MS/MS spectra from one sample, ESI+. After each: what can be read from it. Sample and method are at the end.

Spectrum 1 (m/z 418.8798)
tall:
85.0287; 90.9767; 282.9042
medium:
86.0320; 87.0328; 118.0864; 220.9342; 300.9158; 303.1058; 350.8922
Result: Likely inorganic or metal-containing ion. (p = 0.80). Observed at 5.9 min.

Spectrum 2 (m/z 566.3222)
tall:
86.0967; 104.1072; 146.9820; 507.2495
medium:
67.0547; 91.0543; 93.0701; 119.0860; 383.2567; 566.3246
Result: C28H50NNaO7P+; most likely C28H50NO7P as [M+Na]+. No structure assigned. Likely class: Glycerophospholipids. (p = 0.98). Observed at 5.9 min.
Peak assignments: 566.3246: C28H50NNaO7P+ precursor | 507.2495: C25H41NaO7P+ (loss of C3H9N) | 146.9820: C2H5NaO4P+ | 119.0860: C9H11+ | 104.1072: C5H14NO+ | 93.0701: C7H9+ | 91.0543: C7H7+ | 86.0967: C5H12N+ | 67.0547: C5H7+

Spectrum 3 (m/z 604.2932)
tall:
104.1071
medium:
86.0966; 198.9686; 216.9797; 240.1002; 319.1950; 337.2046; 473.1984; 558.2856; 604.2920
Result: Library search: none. No confident formula. Fragments with one fitting formula: 104.1071 C5H14NO+, 86.0966 C5H12N+. Often a marker: 104.1071 (choline), 86.0966 (leucine or isoleucine immonium); isomers are possible. Observed at 5.9 min.

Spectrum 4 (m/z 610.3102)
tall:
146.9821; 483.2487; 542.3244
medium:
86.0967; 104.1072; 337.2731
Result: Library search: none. No confident formula. Fragments with one fitting formula: 104.1072 C5H14NO+, 86.0967 C5H12N+. Often a marker: 86.0967 (leucine or isoleucine immonium); isomers are possible. Observed at 5.9 min.

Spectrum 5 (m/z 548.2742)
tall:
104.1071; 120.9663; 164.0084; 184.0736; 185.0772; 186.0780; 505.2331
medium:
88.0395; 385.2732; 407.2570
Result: Tentative composition C27H44NNaO7P+. (p = 0.64). Observed at 6.0 min.
Peak assignments: 505.2331: C25H39NaO7P+ (loss of C2H5N) | 164.0084: C2H8NNaO4P+ | 104.1071: C5H14NO+ | 88.0395: C3H6NO2+

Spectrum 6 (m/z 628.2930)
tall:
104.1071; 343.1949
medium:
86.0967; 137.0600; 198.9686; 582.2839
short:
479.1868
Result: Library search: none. No confident formula. Fragments with one fitting formula: 104.1071 C5H14NO+, 86.0967 C5H12N+. Often a marker: 104.1071 (choline), 86.0967 (leucine or isoleucine immonium); isomers are possible. Observed at 6.0 min.

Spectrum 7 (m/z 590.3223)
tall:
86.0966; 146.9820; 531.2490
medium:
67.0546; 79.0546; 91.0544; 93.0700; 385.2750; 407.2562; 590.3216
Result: A weak lead: LPC 22:6, C30H50NO7P, [M+Na]+. (p = 0.60). Observed at 6.0 min.
Peak assignments: 590.3216: C30H50NNaO7P+ precursor | 531.2490: C27H41NaO7P+ (loss of C3H9N) | 385.2750: C25H37O3+ | 146.9820: C2H5NaO4P+ | 93.0700: C7H9+ | 91.0544: C7H7+ | 86.0966: C5H12N+ | 79.0546: C6H7+ | 67.0546: C5H7+

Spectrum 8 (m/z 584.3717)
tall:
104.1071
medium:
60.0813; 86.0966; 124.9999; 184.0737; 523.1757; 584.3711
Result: Tentative composition C31H55NO7P+. Likely class: Glycerophospholipids. (p = 0.78). Observed at 6.0 min.
Peak assignments: 584.3711: C31H55NO7P+ precursor | 184.0737: C5H15NO4P+ | 124.9999: C2H6O4P+ | 104.1071: C5H14NO+ | 86.0966: C5H12N+ | 60.0813: C3H10N+

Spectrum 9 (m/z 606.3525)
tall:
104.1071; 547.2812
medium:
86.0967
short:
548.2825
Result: A weak lead: LPC 23:5, C31H54NO7P, [M+Na]+. (p = 0.53). Observed at 6.0 min.
Peak assignments: 547.2812: C28H45NaO7P+ (loss of C3H9N) | 104.1071: C5H14NO+ | 86.0967: C5H12N+

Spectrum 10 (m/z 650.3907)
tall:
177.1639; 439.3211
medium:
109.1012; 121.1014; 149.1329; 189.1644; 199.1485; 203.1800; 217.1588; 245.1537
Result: C35H56NO10+; most likely C35H52O10 as [M+NH4]+. No structure assigned. (p = 0.89). Observed at 6.0 min.
Peak assignments: 439.3211: C29H43O3+ | 245.1537: C16H21O2+ | 217.1588: C15H21O+ | 203.1800: C15H23+ | 199.1485: C15H19+ | 189.1644: C14H21+ | 177.1639: C13H21+ | 149.1329: C11H17+ | 121.1014: C9H13+ | 109.1012: C8H13+

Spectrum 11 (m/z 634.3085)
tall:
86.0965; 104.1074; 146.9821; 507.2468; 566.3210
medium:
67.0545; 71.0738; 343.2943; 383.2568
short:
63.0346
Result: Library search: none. No confident formula. Fragments with one fitting formula: 104.1074 C5H14NO+, 86.0965 C5H12N+, 67.0545 C5H7+. Often a marker: 104.1074 (choline), 86.0965 (leucine or isoleucine immonium); isomers are possible. Observed at 6.0 min.

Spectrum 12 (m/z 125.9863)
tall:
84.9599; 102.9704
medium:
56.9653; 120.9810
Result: Likely calcium adduct ion: CaC3H4NO2+. (p = 0.65). Observed at 6.0 min.

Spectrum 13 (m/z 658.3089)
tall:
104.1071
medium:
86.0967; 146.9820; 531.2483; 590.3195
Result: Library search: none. No confident formula. Fragments with one fitting formula: 104.1071 C5H14NO+, 86.0967 C5H12N+. Often a marker: 104.1071 (choline); isomers are possible. Observed at 6.0 min.

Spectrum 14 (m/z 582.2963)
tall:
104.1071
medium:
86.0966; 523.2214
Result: Likely the lipid LPC 20:4 (C28H50NO7P, [M+K]+). This scan alone may not settle the call. (p = 0.75). Observed at 6.0 min.
Peak assignments: 523.2214: C25H41KO7P+ (loss of C3H9N) | 104.1071: C5H14NO+ | 86.0966: C5H12N+

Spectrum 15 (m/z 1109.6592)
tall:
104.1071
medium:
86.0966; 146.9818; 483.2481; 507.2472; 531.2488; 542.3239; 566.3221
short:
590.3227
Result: Tentative composition C56H100N2NaO14P2+. (p = 0.64). Observed at 6.1 min.
Peak assignments: 146.9818: C2H5NaO4P+ | 104.1071: C5H14NO+ | 86.0966: C5H12N+
